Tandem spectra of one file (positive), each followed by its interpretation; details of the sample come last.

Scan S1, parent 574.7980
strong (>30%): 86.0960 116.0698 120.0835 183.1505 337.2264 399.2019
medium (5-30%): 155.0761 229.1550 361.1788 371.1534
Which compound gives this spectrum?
Fragments with one fitting formula: 116.0698 C5H10NO2+, 86.0960 C5H12N+. Formula: undetermined. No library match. Retention time: 3.0 min.

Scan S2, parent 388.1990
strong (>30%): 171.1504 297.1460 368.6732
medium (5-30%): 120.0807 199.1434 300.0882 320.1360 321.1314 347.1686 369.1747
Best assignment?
Precursor loses C5H8 to 320.1360. Fragments with one fitting formula: 120.0807 C8H10N+. Formula: undetermined. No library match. Retention time: 3.1 min.

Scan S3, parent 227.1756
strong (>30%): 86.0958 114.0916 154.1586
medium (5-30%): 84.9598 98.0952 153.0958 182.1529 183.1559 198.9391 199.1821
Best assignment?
Likely formula C12H22N2O2 ([M+H]+, ion C12H23N2O2+). Class: Carboxylic acids and derivatives. This scan alone may not settle the call. Estimated probability 0.91. Retention time: 3.2 min.
Peak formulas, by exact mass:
- m/z 182.1529 C11H20NO+ (CH3NO lost)
- m/z 154.1586 C10H20N+ (C2H3NO2 lost)
- m/z 114.0916 C6H12NO+
- m/z 86.0958 C5H12N+
Possible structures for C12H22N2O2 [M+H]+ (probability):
- 0.30 Cyclo(L-leucyl-leucyl), CC(C)CC1NC(=O)C(CC(C)C)NC1=O
- 0.09 Cyclo-(Leu-Ile), CCC(C)C1N=C(O)C(CC(C)C)N=C1O
- 0.05 cyclo(L-isoleucyl-isoleucyl), CCC(C)C1NC(=O)C(C(C)CC)NC1=O
- 0.56 none of these

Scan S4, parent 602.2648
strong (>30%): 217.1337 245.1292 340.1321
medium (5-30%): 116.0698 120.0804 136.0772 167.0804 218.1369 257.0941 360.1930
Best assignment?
Likely formula C29H39N5O7S ([M+H]+, ion C29H40N5O7S+). This scan alone may not settle the call. Estimated probability 0.88. Retention time: 3.2 min.
Peak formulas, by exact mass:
- m/z 340.1321 C15H22N3O4S+
- m/z 245.1292 C14H17N2O2+
- m/z 217.1337 C13H17N2O+
- m/z 167.0804 C6H9N5O+•
- m/z 120.0804 C8H10N+
- m/z 116.0698 C5H10NO2+
Possible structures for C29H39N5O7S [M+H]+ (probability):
- 0.18 CSCCC(NC(=O)C1CCC(=O)N1)C(=O)N1CCCC1C(=O)NC(Cc1ccccc1)C(=O)N1CCCC1C(=O)O (in silico)
- 0.82 none of these

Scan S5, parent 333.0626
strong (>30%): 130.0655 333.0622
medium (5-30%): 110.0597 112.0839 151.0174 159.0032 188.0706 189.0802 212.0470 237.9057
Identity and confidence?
Likely Sulfadimethoxine, COc1cc(NS(=O)(=O)c2ccc(N)cc2)nc(OC)n1 or a close isomer (C12H14N4O4S, [M+Na]+). Another ion of the same compound would help confirm this. Estimated probability 0.78. Retention time: 3.4 min.
Peak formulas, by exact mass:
- m/z 333.0622 C12H14N4NaO4S+ (precursor)
- m/z 212.0470 C6H11N3NaO2S+
- m/z 188.0706 C11H10NO2+
- m/z 130.0655 C9H8N+
- m/z 110.0597 C6H8NO+

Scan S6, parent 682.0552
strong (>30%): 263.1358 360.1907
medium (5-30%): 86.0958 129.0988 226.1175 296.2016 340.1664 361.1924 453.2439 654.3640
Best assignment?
Fragments with one fitting formula: 86.0958 C5H12N+. Formula: undetermined. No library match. Retention time: 3.4 min.

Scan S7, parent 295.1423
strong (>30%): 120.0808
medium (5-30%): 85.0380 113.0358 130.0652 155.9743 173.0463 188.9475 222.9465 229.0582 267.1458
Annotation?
Composition C18H19N2O2+; not identified further. This scan alone may not settle the call. Retention time: 3.5 min.

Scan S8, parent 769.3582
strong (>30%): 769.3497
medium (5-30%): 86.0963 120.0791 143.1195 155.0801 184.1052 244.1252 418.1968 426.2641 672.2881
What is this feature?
Tentative composition C39H50N6NaO9+. Another ion of the same compound would help confirm this. Estimated probability 0.51. Retention time: 3.5 min.
Peak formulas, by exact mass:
- m/z 769.3497 C39H50N6NaO9+ (precursor)
- m/z 244.1252 C5H18N5O6+
- m/z 184.1052 C6H15N3NaO2+
- m/z 155.0801 C5H9N5O+•
- m/z 120.0791 C6H11NNa+
- m/z 86.0963 C5H12N+

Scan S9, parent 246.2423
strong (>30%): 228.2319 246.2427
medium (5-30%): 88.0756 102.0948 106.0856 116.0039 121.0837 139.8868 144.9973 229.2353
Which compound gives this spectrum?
Composition C14H32NO2+; not identified further. Retention time: 3.6 min.

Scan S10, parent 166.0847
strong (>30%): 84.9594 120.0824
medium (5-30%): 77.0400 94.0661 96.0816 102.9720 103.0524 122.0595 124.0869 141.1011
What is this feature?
Fragments with one fitting formula: 96.0816 C6H10N+. Formula: undetermined. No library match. Retention time: 4.0 min.

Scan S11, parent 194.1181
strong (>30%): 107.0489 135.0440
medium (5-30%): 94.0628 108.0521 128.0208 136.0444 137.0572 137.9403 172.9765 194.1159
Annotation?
Tentative composition C11H16NO2+. This scan alone may not settle the call. Estimated probability 0.90. Retention time: 4.2 min.
Peak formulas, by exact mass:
- m/z 194.1159 C11H16NO2+ (precursor)
- m/z 135.0440 C8H7O2+ (C3H9N lost)
- m/z 107.0489 C7H7O+ (C4H9NO lost)

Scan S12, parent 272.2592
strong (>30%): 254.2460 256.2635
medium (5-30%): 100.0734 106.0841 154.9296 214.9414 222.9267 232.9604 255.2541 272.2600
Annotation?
Likely formula C16H33NO2 ([M+H]+, ion C16H34NO2+). Some main peaks are unassigned, so the spectrum may be mixed. Retention time: 4.5 min.

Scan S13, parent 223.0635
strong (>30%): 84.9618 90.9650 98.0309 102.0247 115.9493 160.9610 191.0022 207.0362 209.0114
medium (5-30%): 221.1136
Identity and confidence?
Tentative composition C9H19S3+. This scan alone may not settle the call. Some main peaks are unassigned, so the spectrum may be mixed. Retention time: 4.5 min.

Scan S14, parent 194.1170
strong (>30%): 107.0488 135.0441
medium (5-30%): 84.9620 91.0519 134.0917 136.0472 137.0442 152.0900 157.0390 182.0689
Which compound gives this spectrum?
Composition C11H16NO2+; not identified further. This scan alone may not settle the call. Estimated probability 0.98. Retention time: 4.7 min.
Peak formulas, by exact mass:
- m/z 135.0441 C8H7O2+ (C3H9N lost)
- m/z 107.0488 C7H7O+ (C4H9NO lost)

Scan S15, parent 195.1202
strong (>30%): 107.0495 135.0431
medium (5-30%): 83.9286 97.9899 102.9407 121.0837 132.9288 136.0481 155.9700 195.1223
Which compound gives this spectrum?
Composition C11H16NO2+; not identified further. What was isolated is the M+1 isotope of that ion. Estimated probability 0.91. Retention time: 4.7 min.

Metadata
Sample origin: Cutibacterium acnes
MS platform: maXis
Material: bacterial culture
Strain: Propionibacterium acnes HL036PA2
Method: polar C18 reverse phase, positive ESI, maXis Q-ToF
Time: 72 h anaerobic incubation
Medium: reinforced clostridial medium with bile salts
Extract: methanol
Dataset: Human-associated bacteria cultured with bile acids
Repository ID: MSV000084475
